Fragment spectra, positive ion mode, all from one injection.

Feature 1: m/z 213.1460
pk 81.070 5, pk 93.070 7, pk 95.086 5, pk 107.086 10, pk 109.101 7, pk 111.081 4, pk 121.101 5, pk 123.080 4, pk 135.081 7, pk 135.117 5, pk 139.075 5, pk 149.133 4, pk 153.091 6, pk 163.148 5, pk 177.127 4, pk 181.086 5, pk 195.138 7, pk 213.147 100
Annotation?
Best ion formula, uncertain: C10H22NaO3+. Another ion of the same compound would help confirm this. Observed at 424 s.

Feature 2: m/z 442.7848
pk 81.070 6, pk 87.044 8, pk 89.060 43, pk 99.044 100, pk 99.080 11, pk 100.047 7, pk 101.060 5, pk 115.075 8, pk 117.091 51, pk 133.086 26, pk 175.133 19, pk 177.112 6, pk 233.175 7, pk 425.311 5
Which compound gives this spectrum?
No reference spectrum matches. No formula scored well. Small ions: 133.086 C6H13O3+, 117.091 C6H13O2+, 115.075 C6H11O2+, 101.060 C5H9O2+, 99.080 C6H11O+, 99.044 C5H7O2+, 89.060 C4H9O2+, 87.044 C4H7O2+, 81.070 C6H9+. Often a marker: 133.086 (polyethylene glycol unit), 89.060 (polyethylene glycol unit); isomers are possible. Observed at 432 s.

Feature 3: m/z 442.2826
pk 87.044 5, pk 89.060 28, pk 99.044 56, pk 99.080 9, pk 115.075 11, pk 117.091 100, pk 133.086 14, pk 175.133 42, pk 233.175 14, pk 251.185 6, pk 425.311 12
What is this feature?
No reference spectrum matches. No formula scored well. Small ions: 133.086 C6H13O3+, 117.091 C6H13O2+, 115.075 C6H11O2+, 99.080 C6H11O+, 99.044 C5H7O2+, 89.060 C4H9O2+. Often a marker: 89.060 (polyethylene glycol unit); isomers are possible. Observed at 428 s.

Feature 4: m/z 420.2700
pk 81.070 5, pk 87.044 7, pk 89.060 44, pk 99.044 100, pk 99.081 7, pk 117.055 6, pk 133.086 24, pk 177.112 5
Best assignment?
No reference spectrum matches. Candidate ion formulas, none certain: C19H38N3O7+, score 0.21. Small ions: 133.086 C6H13O3+, 117.055 C5H9O3+, 99.081 C6H11O+, 99.044 C5H7O2+, 89.060 C4H9O2+, 87.044 C4H7O2+. Often a marker: 133.086 (polyethylene glycol unit), 89.060 (polyethylene glycol unit); isomers are possible. Observed at 426 s.

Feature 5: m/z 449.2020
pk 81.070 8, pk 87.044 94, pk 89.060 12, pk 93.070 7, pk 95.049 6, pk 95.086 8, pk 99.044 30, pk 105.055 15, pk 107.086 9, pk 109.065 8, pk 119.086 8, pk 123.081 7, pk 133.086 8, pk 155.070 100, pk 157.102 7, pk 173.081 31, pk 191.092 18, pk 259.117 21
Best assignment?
Tentatively CC(O)CC(=O)OC(C)CC(=O)OC(C)CC(=O)OC(C)CC(=O)OC(C)CC(=O)O or a related isomer (C20H32O11, [M+H]+). Class: Carboxylic acids and derivatives. (p = 0.51). Observed at 440 s.
Chance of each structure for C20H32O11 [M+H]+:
31% CC(O)CC(=O)OC(C)CC(=O)OC(C)CC(=O)OC(C)CC(=O)OC(C)CC(=O)O
69% not listed
Peak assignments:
259.117: C12H19O6+
191.092: C8H15O5+
173.081: C8H13O4+
157.102: C12H13+
155.070: C8H11O3+
133.086: C6H13O3+
123.081: C8H11O+
119.086: C9H11+
109.065: C7H9O+
107.086: C8H11+
105.055: C4H9O3+
99.044: C5H7O2+
95.086: C7H11+
95.049: C6H7O+
93.070: C7H9+
89.060: C4H9O2+
87.044: C4H7O2+
81.070: C6H9+

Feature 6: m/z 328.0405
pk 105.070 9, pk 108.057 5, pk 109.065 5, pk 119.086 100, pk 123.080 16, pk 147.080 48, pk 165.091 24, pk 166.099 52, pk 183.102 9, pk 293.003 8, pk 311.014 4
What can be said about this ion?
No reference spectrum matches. Candidate ion formulas, none certain: C14H15ClNO4S+, score 0.38. Small ions: 123.080 C8H11O+, 119.086 C9H11+, 105.070 C8H9+. Observed at 419 s.

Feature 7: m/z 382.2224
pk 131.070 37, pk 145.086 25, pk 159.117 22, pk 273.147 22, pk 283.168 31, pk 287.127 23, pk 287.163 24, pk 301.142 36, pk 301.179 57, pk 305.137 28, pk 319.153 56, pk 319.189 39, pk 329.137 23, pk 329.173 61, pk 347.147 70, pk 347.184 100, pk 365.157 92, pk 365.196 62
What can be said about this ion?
C20H32NO6+; most likely C20H28O6 as [M+NH4]+. No structure assigned. Observed at 430 s.

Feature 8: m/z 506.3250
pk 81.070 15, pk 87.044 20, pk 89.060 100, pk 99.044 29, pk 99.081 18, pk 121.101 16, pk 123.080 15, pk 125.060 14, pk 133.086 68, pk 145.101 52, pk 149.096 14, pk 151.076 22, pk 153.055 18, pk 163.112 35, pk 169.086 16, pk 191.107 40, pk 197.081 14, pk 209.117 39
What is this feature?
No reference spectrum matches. Candidate ion formulas, none certain: C25H49NO7P+, score 0.23. Small ions: 169.086 C9H13O3+, 163.112 C11H15O+, 153.055 C8H9O3+, 151.076 C9H11O2+, 149.096 C10H13O+, 145.101 C11H13+, 133.086 C6H13O3+, 125.060 C7H9O2+, 123.080 C8H11O+, 121.101 C9H13+, 99.081 C6H11O+, 99.044 C5H7O2+, 89.060 C4H9O2+, 87.044 C4H7O2+, 81.070 C6H9+. Often a marker: 133.086 (polyethylene glycol unit), 89.060 (polyethylene glycol unit); isomers are possible. Observed at 443 s.

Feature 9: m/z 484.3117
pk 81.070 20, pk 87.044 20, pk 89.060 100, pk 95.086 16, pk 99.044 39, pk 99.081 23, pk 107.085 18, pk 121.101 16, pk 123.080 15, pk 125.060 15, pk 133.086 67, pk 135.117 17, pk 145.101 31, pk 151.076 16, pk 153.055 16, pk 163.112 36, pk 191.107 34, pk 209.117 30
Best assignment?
C22H46NO10+; most likely C22H42O10 as [M+NH4]+. No structure assigned. (p = 0.80). Observed at 446 s.
Peak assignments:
209.117: C12H17O3+
191.107: C12H15O2+
163.112: C11H15O+
153.055: C8H9O3+
151.076: C9H11O2+
145.101: C11H13+
135.117: C10H15+
133.086: C6H13O3+
125.060: C7H9O2+
123.080: C8H11O+
121.101: C9H13+
107.085: C8H11+
99.081: C6H11O+
99.044: C5H7O2+
95.086: C7H11+
89.060: C4H9O2+
87.044: C4H7O2+
81.070: C6H9+

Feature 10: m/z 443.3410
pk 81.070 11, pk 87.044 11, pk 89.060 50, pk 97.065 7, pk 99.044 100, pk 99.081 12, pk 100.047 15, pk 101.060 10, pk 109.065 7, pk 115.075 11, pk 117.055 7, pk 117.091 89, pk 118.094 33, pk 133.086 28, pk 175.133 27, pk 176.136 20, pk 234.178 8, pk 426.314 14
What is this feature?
Tentatively PPG (7), CC(O)COC(C)COC(C)COC(C)COC(C)COC(C)COC(C)CO or a related isomer (C21H44O8, [M+NH4]+). The selected precursor is its M+1 isotope peak. (p = 0.51). Observed at 431 s.

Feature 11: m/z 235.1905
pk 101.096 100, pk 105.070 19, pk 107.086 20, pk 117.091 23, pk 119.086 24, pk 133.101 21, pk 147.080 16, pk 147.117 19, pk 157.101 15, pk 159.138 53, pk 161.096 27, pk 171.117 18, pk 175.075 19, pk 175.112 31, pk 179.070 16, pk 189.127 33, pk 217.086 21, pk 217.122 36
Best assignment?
C12H27O4+; most likely C12H26O4 as [M+H]+. No structure assigned. Observed at 420 s.

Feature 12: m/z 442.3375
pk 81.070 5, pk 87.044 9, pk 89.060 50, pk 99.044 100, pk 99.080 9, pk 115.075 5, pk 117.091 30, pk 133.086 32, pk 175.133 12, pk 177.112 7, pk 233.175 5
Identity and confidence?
Tentatively PPG (7), CC(O)COC(C)COC(C)COC(C)COC(C)COC(C)COC(C)CO or a related isomer (C21H44O8, [M+NH4]+). (p = 0.56). Observed at 434 s.
Peak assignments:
233.175: C12H25O4+
177.112: C8H17O4+
175.133: C9H19O3+
133.086: C6H13O3+
117.091: C6H13O2+
115.075: C6H11O2+
99.080: C6H11O+
99.044: C5H7O2+
89.060: C4H9O2+
87.044: C4H7O2+
81.070: C6H9+

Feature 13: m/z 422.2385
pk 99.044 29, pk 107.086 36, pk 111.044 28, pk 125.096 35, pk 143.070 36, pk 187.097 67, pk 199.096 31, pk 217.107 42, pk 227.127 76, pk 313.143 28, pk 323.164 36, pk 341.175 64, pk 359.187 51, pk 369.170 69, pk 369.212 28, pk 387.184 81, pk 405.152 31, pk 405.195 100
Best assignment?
Ion formula C19H36NO9+; adduct and structure open. This scan alone may not settle the call. Observed at 423 s.

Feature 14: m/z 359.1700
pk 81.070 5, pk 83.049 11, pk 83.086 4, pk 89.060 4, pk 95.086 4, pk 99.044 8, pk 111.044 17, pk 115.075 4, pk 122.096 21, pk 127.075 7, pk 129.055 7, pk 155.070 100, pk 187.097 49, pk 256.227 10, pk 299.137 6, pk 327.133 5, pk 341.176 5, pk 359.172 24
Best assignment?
Best ion formula, uncertain: C17H27O8+. (p = 0.84). Observed at 423 s.
Peak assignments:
359.172: C17H27O8+ (precursor)
187.097: C9H15O4+
155.070: C8H11O3+
129.055: C6H9O3+
127.075: C7H11O2+
115.075: C6H11O2+
111.044: C6H7O2+
99.044: C5H7O2+
95.086: C7H11+
89.060: C4H9O2+
83.086: C6H11+
83.049: C5H7O+
81.070: C6H9+

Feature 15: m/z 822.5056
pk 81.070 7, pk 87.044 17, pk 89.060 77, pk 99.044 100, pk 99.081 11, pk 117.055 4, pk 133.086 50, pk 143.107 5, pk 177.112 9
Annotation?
C37H76NO18+; most likely C37H72O18 as [M+NH4]+. No structure assigned. (p = 0.90). Observed at 430 s.
Peak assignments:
177.112: C8H17O4+
143.107: C8H15O2+
133.086: C6H13O3+
117.055: C5H9O3+
99.081: C6H11O+
99.044: C5H7O2+
89.060: C4H9O2+
87.044: C4H7O2+
81.070: C6H9+

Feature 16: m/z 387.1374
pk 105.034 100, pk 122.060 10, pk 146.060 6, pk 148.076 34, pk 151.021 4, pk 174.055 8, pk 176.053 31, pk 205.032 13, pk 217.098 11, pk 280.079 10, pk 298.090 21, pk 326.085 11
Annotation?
C20H23N2O4S+; most likely C20H22N2O4S as [M+H]+. No structure assigned. (p = 0.90). Observed at 426 s.
Peak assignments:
326.085: C18H16NO3S+ (loss of C2H7NO)
298.090: C17H16NO2S+ (loss of C3H7NO2)
280.079: C17H14NOS+
217.098: C12H13N2O2+
205.032: C11H9O2S+
176.053: C10H10NS+
174.055: C10H8NO2+
151.021: C8H7OS+
148.076: C9H10NO+
146.060: C9H8NO+
122.060: C7H8NO+
105.034: C7H5O+

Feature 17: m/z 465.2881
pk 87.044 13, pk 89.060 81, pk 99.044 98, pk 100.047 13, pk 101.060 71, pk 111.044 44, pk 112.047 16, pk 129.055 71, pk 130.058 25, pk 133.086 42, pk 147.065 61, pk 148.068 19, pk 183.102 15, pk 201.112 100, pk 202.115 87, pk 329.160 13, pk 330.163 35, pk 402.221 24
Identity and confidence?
C22H42NO9+; most likely C22H38O9 as [M+NH4]+. No structure assigned. The selected precursor is its M+1 isotope peak. (p = 0.75). Observed at 447 s.

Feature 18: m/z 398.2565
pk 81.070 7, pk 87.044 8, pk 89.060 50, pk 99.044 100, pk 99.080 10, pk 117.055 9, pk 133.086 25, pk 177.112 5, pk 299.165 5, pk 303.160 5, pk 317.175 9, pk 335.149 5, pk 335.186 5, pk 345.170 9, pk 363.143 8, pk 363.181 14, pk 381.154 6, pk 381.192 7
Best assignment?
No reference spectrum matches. No formula scored well. Small ions: 133.086 C6H13O3+, 117.055 C5H9O3+, 99.080 C6H11O+, 99.044 C5H7O2+, 89.060 C4H9O2+, 87.044 C4H7O2+, 81.070 C6H9+. Often a marker: 133.086 (polyethylene glycol unit), 89.060 (polyethylene glycol unit); isomers are possible. Observed at 421 s.

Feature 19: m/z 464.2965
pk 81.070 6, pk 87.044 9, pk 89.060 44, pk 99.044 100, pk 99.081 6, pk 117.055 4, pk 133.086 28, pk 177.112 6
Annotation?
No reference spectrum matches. Candidate ion formulas, none certain: C21H42N3O8+, score 0.17. Small ions: 133.086 C6H13O3+, 99.081 C6H11O+, 99.044 C5H7O2+, 89.060 C4H9O2+, 87.044 C4H7O2+, 81.070 C6H9+. Often a marker: 133.086 (polyethylene glycol unit), 89.060 (polyethylene glycol unit); isomers are possible. Observed at 440 s.

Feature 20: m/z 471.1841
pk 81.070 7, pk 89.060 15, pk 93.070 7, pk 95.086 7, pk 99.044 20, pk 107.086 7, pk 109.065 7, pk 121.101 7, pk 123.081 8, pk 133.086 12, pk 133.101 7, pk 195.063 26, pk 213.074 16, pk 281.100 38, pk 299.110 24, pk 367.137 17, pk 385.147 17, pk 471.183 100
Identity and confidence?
C20H32NaO11+; most likely C20H32O11 as [M+Na]+. No structure assigned. This scan alone may not settle the call. (p = 0.92). Observed at 442 s.
Chance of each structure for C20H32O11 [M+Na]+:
34% CC(O)CC(=O)OC(C)CC(=O)OC(C)CC(=O)OC(C)CC(=O)OC(C)CC(=O)O
3% COCOC(C=CC(=O)O)C(C)OC(=O)C=CC(OCOC)C(C)OC(=O)CC(C)O
63% not listed
Peak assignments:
471.183: C20H32NaO11+ (precursor)
385.147: C16H26NaO9+ (loss of C4H6O2)
367.137: C16H24NaO8+
299.110: C12H20NaO7+
281.100: C12H18NaO6+
213.074: C8H14NaO5+
195.063: C8H12NaO4+
133.101: C10H13+
133.086: C6H13O3+
123.081: C8H11O+
121.101: C9H13+
109.065: C7H9O+
107.086: C8H11+
99.044: C5H7O2+
95.086: C7H11+
93.070: C7H9+
89.060: C4H9O2+
81.070: C6H9+

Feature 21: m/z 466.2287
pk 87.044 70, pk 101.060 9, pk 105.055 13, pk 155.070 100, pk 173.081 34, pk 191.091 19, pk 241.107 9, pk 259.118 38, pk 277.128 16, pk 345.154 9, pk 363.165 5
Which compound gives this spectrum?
Likely CC(O)CC(=O)OC(C)CC(=O)OC(C)CC(=O)OC(C)CC(=O)OC(C)CC(=O)O (C20H32O11, [M+NH4]+). Class: Carboxylic acids and derivatives. (p = 0.73). Observed at 441 s.
Chance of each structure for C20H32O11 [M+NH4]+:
73% CC(O)CC(=O)OC(C)CC(=O)OC(C)CC(=O)OC(C)CC(=O)OC(C)CC(=O)O
27% not listed
Peak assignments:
363.165: C16H27O9+
345.154: C16H25O8+
277.128: C12H21O7+
259.118: C12H19O6+
241.107: C12H17O5+
191.091: C8H15O5+
173.081: C8H13O4+
155.070: C8H11O3+
105.055: C4H9O3+
101.060: C5H9O2+
87.044: C4H7O2+

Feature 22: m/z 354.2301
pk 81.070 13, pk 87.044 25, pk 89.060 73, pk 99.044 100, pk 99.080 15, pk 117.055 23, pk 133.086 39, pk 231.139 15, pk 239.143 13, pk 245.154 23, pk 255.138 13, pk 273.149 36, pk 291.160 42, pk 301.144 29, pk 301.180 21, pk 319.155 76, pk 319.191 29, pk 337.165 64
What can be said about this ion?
Probably not a sample metabolite as such: calcium adduct ion, CaC16H37NO3Na+. (p = 0.51). Observed at 414 s.

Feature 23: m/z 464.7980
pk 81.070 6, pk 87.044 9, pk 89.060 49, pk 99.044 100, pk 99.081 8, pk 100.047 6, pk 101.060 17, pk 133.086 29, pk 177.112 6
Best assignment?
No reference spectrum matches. No formula scored well. Small ions: 133.086 C6H13O3+, 101.060 C5H9O2+, 99.081 C6H11O+, 99.044 C5H7O2+, 89.060 C4H9O2+, 87.044 C4H7O2+, 81.070 C6H9+. Often a marker: 133.086 (polyethylene glycol unit), 89.060 (polyethylene glycol unit); isomers are possible. Observed at 439 s.

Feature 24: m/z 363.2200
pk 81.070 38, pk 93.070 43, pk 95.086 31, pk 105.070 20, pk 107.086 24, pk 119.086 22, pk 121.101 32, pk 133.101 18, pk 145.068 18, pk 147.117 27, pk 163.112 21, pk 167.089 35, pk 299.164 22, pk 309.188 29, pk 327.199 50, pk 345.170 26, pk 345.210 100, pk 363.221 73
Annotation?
Best ion formula, uncertain: C18H35O5S+. The call may need more than this one scan. (p = 0.68). Observed at 427 s.
Peak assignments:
363.221: C18H35O5S+ (precursor)
345.210: C18H33O4S+ (loss of H2O)
327.199: C18H31O3S+ (loss of 2 H2O)
309.188: C18H29O2S+ (loss of 3 H2O)
167.089: C10H15S+
163.112: C11H15O+
147.117: C11H15+
145.068: C7H13OS+
133.101: C10H13+
121.101: C9H13+
119.086: C9H11+
107.086: C8H11+
105.070: C8H9+
95.086: C7H11+
93.070: C7H9+
81.070: C6H9+

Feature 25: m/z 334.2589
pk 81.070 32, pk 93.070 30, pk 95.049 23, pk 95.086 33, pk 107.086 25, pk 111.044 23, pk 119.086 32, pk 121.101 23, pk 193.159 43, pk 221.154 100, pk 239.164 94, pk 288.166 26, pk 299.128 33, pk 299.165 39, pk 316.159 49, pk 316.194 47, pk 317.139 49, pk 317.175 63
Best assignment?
C17H36NO5+; most likely C17H32O5 as [M+NH4]+. No structure assigned. (p = 0.85). Observed at 438 s.
Peak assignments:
239.164: C14H23O3+ (loss of C3H13NO2)
221.154: C14H21O2+
121.101: C9H13+
119.086: C9H11+
111.044: C6H7O2+
107.086: C8H11+
95.086: C7H11+
95.049: C6H7O+
93.070: C7H9+
81.070: C6H9+

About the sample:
Source given for the study: environmental samples
MS platform: Q Exactive
Study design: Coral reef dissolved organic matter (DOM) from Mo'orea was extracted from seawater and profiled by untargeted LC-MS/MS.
Material: seawater DOM (PPL extract)
Setting: coral reef, Mo'orea
Method: Q Exactive LC-MS/MS, PPL extract
Data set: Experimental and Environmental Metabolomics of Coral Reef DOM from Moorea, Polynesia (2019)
